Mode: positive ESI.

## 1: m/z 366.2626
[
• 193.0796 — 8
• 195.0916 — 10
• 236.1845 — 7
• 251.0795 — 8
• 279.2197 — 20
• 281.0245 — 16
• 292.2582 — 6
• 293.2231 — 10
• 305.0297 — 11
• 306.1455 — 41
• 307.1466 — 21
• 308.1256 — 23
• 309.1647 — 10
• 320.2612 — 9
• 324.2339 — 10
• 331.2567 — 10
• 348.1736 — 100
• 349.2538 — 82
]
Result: Best ion formula, uncertain: C21H36NO4+. Some main peaks are unassigned, so the spectrum may be mixed. tR 32.8 min.

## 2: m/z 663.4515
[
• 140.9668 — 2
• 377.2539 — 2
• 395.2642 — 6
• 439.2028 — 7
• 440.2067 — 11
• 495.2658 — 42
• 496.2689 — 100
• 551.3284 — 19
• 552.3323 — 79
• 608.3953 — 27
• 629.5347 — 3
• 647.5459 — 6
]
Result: Composition C42H64O4P+; not identified further. tR 33.0 min.

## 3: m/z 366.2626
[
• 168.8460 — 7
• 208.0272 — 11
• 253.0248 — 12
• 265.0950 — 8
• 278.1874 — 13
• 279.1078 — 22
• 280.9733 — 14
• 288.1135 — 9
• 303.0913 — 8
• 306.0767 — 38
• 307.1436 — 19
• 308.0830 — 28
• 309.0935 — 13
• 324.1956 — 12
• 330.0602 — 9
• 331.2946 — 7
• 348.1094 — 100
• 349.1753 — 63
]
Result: Best ion formula, uncertain: C21H36NO4+. Some main peaks are unassigned, so the spectrum may be mixed. tR 33.0 min.

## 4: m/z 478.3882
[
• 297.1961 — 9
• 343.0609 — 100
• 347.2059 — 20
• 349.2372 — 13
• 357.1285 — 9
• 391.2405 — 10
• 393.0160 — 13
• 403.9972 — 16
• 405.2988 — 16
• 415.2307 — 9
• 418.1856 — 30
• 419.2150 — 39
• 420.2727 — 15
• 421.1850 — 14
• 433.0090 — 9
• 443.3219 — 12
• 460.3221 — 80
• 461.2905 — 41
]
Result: Best ion formula, uncertain: C29H52NO4+. Some main peaks are unassigned, so the spectrum may be mixed. tR 33.2 min.

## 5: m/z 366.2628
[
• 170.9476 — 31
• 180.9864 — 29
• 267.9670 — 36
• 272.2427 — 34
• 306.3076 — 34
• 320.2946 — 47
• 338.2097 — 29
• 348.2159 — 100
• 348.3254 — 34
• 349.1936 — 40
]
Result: Best ion formula, uncertain: C21H36NO4+. This scan alone may not settle the call. tR 33.3 min.

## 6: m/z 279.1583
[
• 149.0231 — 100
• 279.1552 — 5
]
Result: Ion C16H23O4+, likely [M+H]+ of C16H22O4; structure open. Likely class: Benzene and substituted derivatives. tR 32.9 min.
Structure candidates for C16H22O4 [M+H]+, most likely first: Octyl hydrogen phthalate, CCCCCCCCOC(=O)c1ccccc1C(=O)O, p=0.26; Dibutyl phthalate, CCCCOC(=O)c1ccccc1C(=O)OCCCC, p=0.08; Diisobutyl phthalate, CC(C)COC(=O)c1ccccc1C(=O)OCC(C)C, p=0.07; none of these, p=0.59
Peak assignments: 149.0231 = C8H5O3+

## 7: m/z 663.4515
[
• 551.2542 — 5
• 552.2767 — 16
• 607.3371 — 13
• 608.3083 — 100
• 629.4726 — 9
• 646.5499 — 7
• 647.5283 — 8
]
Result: Composition C42H64O4P+; not identified further. This scan alone may not settle the call. Some main peaks are unassigned, so the spectrum may be mixed. tR 33.0 min.

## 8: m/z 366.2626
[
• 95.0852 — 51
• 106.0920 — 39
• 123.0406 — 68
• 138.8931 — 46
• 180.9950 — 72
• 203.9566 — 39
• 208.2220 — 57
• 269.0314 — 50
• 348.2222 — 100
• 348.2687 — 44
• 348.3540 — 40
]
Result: Best ion formula, uncertain: C21H36NO4+. This scan alone may not settle the call. tR 33.0 min.

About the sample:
Organism or sample type: Homo sapiens
Instrument: LTQ Velos ETD
Material: cerebrospinal fluid
Clinical group: undiagnosed disease patient or family member
Method: lipidomics LC-MS/MS positive mode
Project: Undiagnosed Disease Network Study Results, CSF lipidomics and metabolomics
